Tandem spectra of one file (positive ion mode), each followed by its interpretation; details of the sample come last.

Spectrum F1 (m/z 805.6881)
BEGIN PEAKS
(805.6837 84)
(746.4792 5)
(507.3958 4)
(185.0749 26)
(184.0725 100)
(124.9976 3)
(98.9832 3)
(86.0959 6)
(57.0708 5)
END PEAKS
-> Small ions: 86.0959 C5H12N+, 57.0708 C4H9+. No formula scored well. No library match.

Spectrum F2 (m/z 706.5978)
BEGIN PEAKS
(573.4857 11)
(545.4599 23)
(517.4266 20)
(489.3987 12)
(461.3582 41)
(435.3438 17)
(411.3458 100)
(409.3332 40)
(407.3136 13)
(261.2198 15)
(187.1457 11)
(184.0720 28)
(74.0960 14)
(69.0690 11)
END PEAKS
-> Best ion formula, uncertain: C43H80NO6+. Class: Glycerolipids. (p = 0.74).
Peak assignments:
  69.0690 = C5H9+
  261.2198 = C18H29O+
  407.3136 = C25H43O4+
  409.3332 = C25H45O4+
  411.3458 = C25H47O4+
  435.3438 = C27H47O4+
  461.3582 = C29H49O4+
  517.4266 = C33H57O4+
  573.4857 = C37H65O4+

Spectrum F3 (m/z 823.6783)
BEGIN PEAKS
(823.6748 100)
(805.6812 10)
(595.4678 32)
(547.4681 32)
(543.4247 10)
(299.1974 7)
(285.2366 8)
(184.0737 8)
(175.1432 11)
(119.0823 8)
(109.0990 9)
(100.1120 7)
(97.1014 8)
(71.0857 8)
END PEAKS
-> Best ion formula, uncertain: C53H91O6+.

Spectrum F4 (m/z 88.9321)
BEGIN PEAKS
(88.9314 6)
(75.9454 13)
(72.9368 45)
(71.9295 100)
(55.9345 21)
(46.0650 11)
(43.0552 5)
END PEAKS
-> Reads as inorganic or metal-containing ion. (p = 0.80).

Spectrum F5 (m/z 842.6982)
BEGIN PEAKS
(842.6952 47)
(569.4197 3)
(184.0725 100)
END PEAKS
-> Best ion formula, uncertain: C49H97NO7P+. (p = 0.86).
Peak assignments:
  184.0725 = C5H15NO4P+
  842.6952 = precursor

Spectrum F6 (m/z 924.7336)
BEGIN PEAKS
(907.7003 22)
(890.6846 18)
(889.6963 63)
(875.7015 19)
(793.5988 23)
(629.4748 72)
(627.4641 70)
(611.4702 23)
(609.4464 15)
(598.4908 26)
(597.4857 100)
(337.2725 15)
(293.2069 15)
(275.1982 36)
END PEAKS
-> Neutral losses: H2O + NH3 to 889.6963. No formula scored well. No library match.

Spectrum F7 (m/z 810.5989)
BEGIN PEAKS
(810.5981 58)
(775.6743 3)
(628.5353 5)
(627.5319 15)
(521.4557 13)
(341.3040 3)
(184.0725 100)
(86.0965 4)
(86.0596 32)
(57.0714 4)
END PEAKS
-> Probably PC 38:4, C46H84NO8P, as [M+H]+. (p = 0.81).
Peak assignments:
  86.0596 = C4H8NO+
  86.0965 = C5H12N+
  184.0725 = C5H15NO4P+
  521.4557 = C33H61O4+
  627.5319 = C41H71O4+
  810.5981 = precursor

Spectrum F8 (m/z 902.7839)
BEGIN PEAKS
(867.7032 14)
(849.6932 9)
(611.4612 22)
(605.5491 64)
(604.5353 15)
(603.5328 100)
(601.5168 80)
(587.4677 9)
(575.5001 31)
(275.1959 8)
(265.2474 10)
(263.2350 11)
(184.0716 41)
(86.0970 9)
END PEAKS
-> Small ions: 86.0970 C5H12N+. No formula scored well. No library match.

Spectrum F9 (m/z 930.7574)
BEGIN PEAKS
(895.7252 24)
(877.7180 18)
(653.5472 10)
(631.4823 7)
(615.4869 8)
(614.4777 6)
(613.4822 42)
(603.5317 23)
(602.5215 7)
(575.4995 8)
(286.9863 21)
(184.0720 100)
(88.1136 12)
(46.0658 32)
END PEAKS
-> Neutral losses: H2O + NH3 to 895.7252. Small ions: 46.0658 C2H8N+. No formula scored well. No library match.

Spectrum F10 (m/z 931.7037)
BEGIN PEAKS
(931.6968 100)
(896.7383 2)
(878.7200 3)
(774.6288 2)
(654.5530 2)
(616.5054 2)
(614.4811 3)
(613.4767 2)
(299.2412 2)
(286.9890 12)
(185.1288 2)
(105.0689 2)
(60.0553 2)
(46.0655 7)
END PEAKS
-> Small ions: 46.0655 C2H8N+. No formula scored well. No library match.

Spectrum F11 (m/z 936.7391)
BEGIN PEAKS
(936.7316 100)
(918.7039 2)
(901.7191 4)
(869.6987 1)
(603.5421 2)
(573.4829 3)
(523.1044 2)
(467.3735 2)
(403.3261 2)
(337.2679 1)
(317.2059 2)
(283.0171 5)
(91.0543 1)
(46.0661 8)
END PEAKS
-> Best ion formula, uncertain: C55H103NO8P+. (p = 0.57).
Peak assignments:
  91.0543 = C7H7+
  467.3735 = C28H51O5+
  869.6987 = C51H98O8P+
  936.7316 = precursor

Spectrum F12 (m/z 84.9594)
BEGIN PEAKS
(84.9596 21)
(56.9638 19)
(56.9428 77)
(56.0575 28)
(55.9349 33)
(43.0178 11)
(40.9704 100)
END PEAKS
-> Reads as inorganic or metal-containing ion. (p = 0.80).

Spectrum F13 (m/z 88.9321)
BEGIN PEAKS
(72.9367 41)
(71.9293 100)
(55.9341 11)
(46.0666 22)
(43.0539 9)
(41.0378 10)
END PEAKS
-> Reads as inorganic or metal-containing ion. (p = 0.80).

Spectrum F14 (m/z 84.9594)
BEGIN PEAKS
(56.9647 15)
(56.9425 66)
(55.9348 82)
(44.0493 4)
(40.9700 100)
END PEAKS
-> Reads as inorganic or metal-containing ion. (p = 0.80).

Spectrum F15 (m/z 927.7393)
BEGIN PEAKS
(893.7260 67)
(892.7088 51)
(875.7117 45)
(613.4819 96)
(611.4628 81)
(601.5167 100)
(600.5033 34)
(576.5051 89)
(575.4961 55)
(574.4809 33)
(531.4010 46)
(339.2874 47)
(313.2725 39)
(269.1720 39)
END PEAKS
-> Best ion formula, uncertain: C61H99O6+.
Peak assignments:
  269.1720 = C15H25O4+
  313.2725 = C19H37O3+
  339.2874 = C21H39O3+
  531.4010 = C33H55O5+
  601.5167 = C39H69O4+
  611.4628 = C39H63O5+
  613.4819 = C39H65O5+
  875.7117 = C57H95O6+

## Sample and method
Organism: Homo sapiens
Mass spectrometer: 6545 Q-TOF LC/MS
Study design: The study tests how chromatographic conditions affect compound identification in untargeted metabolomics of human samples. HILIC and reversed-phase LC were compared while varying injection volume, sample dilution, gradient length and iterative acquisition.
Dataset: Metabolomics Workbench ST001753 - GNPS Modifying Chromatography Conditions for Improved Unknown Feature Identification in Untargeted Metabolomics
